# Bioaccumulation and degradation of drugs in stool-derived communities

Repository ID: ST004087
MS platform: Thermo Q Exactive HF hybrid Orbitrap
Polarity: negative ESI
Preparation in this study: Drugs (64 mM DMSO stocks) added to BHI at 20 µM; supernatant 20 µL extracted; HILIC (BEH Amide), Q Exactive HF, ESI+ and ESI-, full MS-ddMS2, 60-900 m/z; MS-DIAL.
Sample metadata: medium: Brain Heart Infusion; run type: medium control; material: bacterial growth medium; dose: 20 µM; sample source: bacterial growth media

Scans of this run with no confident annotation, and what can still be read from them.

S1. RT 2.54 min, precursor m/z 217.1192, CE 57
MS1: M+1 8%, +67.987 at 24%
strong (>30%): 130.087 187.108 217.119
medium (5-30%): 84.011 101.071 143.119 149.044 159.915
Likely Serylleucine, CC(C)CC(NC(=O)C(N)CO)C(=O)O or a close isomer (C9H18N2O4, [M-H]-). Confidence 0.71.
Assigned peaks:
217.119 C9H17N2O4- (precursor)
187.108 C8H15N2O3- (CH2O lost)
143.119 C7H15N2O- (C2H2O3 lost)
130.087 C6H12NO2- (C3H5NO2 lost)
101.071 C4H9N2O- (C5H8O3 lost)
Chance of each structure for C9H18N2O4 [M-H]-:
Serylleucine, CC(C)CC(NC(=O)C(N)CO)C(=O)O (39%)
Ser-Ile, CCC(C)C(NC(=O)C(N)CO)C(=O)O (12%)
none of these (49%)

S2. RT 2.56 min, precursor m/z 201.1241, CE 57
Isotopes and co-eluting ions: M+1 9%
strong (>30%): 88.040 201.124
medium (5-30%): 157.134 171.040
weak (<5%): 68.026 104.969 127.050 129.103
Ion C9H17N2O3-, likely [M-H]- of C9H18N2O3; structure open. Confidence 0.87.
Assigned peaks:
201.124 C9H17N2O3- (precursor)
157.134 C8H17N2O- (CO2 lost)
129.103 C6H13N2O- (C3H4O2 lost)
127.050 C5H7N2O2- (C4H10O lost)
88.040 C3H6NO2- (C6H11NO lost)
Chance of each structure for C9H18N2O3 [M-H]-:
Leu-ala, CC(C)CC(N)C(=O)NC(C)C(=O)O (11%)
none of these (89%)

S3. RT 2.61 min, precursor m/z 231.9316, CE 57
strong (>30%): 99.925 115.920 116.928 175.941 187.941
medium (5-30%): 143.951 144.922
Likely inorganic or metal-containing ion. Confidence 0.80.

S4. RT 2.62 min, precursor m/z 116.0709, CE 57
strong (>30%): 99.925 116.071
Ion formula probably C5H10NO2-. The spectrum may be mixed.

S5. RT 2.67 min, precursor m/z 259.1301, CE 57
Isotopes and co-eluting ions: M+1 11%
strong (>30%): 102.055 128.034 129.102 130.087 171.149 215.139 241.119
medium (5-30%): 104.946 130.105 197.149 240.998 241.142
[M-H]- of C11H20N2O5; a weak lead is Leu-Glu, CC(C)CC(N)C(=O)NC(CCC(=O)O)C(=O)O or something close to it. Class: Carboxylic acids and derivatives. Confidence 0.68.
Assigned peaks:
241.119 C11H17N2O4- (H2O lost)
215.139 C10H19N2O3- (CO2 lost)
171.149 C9H19N2O- (C2O4 lost)
130.087 C6H12NO2- (C5H7NO3 lost)
129.102 C6H13N2O- (C5H6O4 lost)
128.034 C5H6NO3- (C6H13NO2 lost)
102.055 C4H8NO2- (C7H11NO3 lost)
Chance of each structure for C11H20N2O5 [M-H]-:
Leu-Glu, CC(C)CC(N)C(=O)NC(CCC(=O)O)C(=O)O (10%)
Isoleucylglutamate, CCC(C)C(N)C(=O)NC(CCC(=O)O)C(=O)O (7%)
none of these (83%)

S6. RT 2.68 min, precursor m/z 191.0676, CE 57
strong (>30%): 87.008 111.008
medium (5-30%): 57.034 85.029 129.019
Ion formula probably C6H11N2O5-. Confidence 0.80. The spectrum may be mixed.
Assigned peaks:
129.019 C5H5O4- (CH6N2O lost)
111.008 C5H3O3- (CH8N2O2 lost)
87.008 C3H3O3- (C3H8N2O2 lost)
85.029 C4H5O2- (C2H6N2O3 lost)
57.034 C3H5O- (C3H6N2O4 lost)

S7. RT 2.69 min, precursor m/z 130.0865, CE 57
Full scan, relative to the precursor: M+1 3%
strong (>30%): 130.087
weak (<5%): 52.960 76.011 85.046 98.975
Ion formula probably C6H12NO2-. May be an in-source fragment.

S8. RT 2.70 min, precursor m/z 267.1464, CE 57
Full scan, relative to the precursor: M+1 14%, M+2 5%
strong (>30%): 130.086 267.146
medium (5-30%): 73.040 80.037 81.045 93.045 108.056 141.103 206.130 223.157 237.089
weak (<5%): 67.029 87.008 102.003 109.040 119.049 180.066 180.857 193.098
[M-H]- of C12H20N4O3; a weak lead is Histidinyl-Leucine, CC(C)CC(NC(=O)C(N)Cc1c[nH]cn1)C(=O)O or something close to it. Class: Carboxylic acids and derivatives. Confidence 0.58.
Assigned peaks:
267.146 C12H19N4O3- (precursor)
223.157 C11H19N4O- (CO2 lost)
206.130 C11H16N3O- (CH3NO2 lost)
193.098 C10H13N2O2- (C2H6N2O lost)
180.066 C9H10NO3- (C3H9N3 lost)
141.103 C7H13N2O- (C5H6N2O2 lost)
130.086 C6H12NO2- (C6H7N3O lost)
119.049 C8H7O- (C4H12N4O2 lost)
109.040 C5H5N2O- (C7H14N2O2 lost)
108.056 C5H6N3- (C7H13NO3 lost)
93.045 C5H5N2- (C7H14N2O3 lost)
87.008 C3H3O3- (C9H16N4 lost)
81.045 C4H5N2- (C8H14N2O3 lost)
73.040 C2H5N2O- (C10H14N2O2 lost)
67.029 C3H3N2-
Chance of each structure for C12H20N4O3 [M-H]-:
Histidinyl-Leucine, CC(C)CC(NC(=O)C(N)Cc1c[nH]cn1)C(=O)O (26%)
Histidinyl-Isoleucine, CCC(C)C(NC(=O)C(N)Cc1c[nH]cn1)C(=O)O (16%)
none of these (58%)

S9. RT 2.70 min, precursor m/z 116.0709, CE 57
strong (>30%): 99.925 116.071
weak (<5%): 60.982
Ion formula C5H10NO2-; adduct and structure open. This scan alone may not settle the call.

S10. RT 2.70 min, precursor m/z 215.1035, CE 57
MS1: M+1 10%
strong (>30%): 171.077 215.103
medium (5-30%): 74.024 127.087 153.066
Likely prolylthreonine, CC(O)C(NC(=O)C1CCCN1)C(=O)O or a close isomer (C9H16N2O4, [M-H]-). Confidence 0.74.
Assigned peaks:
215.103 C9H15N2O4- (precursor)
171.077 C7H11N2O3- (C2H4O lost)
153.066 C7H9N2O2- (C2H6O2 lost)
127.087 C6H11N2O- (C3H4O3 lost)
74.024 C2H4NO2- (C7H11NO2 lost)
Chance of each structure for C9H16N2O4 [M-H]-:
prolylthreonine, CC(O)C(NC(=O)C1CCCN1)C(=O)O (74%)
none of these (26%)

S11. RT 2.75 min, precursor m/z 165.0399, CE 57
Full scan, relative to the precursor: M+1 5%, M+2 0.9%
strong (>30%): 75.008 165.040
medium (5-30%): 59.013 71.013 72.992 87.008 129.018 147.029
Likely Xylonic acid, O=C(O)C(O)C(O)C(O)CO (C5H10O6, [M-H]-). Confidence 0.78.
Assigned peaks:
165.040 C5H9O6- (precursor)
147.029 C5H7O5- (H2O lost)
129.018 C5H5O4- (2 H2O lost)
87.008 C3H3O3- (C2H6O3 lost)
75.008 C2H3O3- (C3H6O3 lost)
72.992 C2HO3- (C3H8O3 lost)
71.013 C3H3O2- (C2H6O4 lost)
59.013 C2H3O2- acetate or sugar cross-ring ion
Chance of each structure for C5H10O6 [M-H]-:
Xylonic acid, O=C(O)C(O)C(O)C(O)CO (78%)
none of these (22%)

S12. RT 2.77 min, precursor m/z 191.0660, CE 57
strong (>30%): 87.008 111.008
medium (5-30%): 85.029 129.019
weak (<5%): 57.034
Ion formula probably C6H11N2O5-. Confidence 0.80. The spectrum may be mixed.
Assigned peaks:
129.019 C5H5O4- (CH6N2O lost)
111.008 C5H3O3- (CH8N2O2 lost)
87.008 C3H3O3- (C3H8N2O2 lost)
85.029 C4H5O2- (C2H6N2O3 lost)
57.034 C3H5O- (C3H6N2O4 lost)

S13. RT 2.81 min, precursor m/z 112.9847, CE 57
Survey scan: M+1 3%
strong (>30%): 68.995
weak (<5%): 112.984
Tentatively Trifluoroacetic acid, O=C(O)C(F)(F)F (C2HF3O2, [M-H]-). Confidence 0.60.
Assigned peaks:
112.984 C2F3O2- (precursor)
68.995 CF3- (CO2 lost)
Chance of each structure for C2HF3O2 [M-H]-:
Trifluoroacetic acid, O=C(O)C(F)(F)F (60%)
none of these (40%)

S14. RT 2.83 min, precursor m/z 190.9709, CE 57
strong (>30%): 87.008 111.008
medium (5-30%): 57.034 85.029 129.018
Not annotated. The spectrum may be mixed.

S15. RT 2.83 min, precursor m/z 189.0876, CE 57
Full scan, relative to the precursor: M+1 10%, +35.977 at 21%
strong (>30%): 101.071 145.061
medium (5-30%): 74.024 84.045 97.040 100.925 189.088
[M-H]- of C7H14N2O4; a weak lead is alanyl-threonine, CC(N)C(=O)NC(C(=O)O)C(C)O or something close to it. Class: Carboxylic acids and derivatives. Confidence 0.68.
Assigned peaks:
189.088 C7H13N2O4- (precursor)
145.061 C5H9N2O3- (C2H4O lost)
101.071 C4H9N2O- (C3H4O3 lost)
97.040 C4H5N2O- (C3H8O3 lost)
84.045 C4H6NO- (C3H7NO3 lost)
74.024 C2H4NO2- (C5H9NO2 lost)
Chance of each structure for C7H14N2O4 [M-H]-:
alanyl-threonine, CC(N)C(=O)NC(C(=O)O)C(C)O (68%)
none of these (32%)
